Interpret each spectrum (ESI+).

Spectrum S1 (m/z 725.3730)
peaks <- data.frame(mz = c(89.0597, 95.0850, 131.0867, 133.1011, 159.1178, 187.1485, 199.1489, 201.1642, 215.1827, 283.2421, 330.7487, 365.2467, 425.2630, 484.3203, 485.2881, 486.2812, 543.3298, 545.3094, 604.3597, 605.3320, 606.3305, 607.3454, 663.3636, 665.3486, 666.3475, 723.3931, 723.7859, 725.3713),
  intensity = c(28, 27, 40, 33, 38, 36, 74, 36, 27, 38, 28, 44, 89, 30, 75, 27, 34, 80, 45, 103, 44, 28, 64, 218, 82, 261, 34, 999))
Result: Neutral losses: C2H4O2 to 665.3486, C6H12O6 to 545.3094. Best ion formula, uncertain: C35H58NaO14+. A better scan would help confirm this. Retention time: 6.6 min.

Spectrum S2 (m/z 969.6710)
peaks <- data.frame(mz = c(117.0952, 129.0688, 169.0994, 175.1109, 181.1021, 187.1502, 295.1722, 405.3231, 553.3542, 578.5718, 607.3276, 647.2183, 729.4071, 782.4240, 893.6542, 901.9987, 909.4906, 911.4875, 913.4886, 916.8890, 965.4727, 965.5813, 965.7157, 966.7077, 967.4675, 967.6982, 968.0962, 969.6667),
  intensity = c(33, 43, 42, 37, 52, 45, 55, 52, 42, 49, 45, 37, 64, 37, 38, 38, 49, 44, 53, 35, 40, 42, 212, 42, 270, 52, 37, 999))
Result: Best ion formula, uncertain: C48H98NaO17+. This ion alone may not settle the call. Retention time: 6.6 min.

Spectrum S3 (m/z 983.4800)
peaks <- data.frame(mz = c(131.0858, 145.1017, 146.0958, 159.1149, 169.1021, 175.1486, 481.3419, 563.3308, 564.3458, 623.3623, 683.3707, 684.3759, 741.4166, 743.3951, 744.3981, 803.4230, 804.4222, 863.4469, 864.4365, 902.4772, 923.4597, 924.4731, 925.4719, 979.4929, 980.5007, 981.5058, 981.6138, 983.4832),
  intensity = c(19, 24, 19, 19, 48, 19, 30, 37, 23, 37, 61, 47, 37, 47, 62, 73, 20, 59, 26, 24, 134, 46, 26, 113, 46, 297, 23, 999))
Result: Neutral losses: C2H4O2 to 923.4597. Best ion formula, uncertain: C47H76NaO20+. A better scan would help confirm this. Retention time: 6.6 min.

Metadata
Source: Homo sapiens
Mass spectrometer: maXis
Study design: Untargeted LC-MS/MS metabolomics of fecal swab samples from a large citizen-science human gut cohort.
Clinical group: healthy
Extract: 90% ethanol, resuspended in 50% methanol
Material: feces
Title: AmericanGut3K dataset
Tags: Fecal
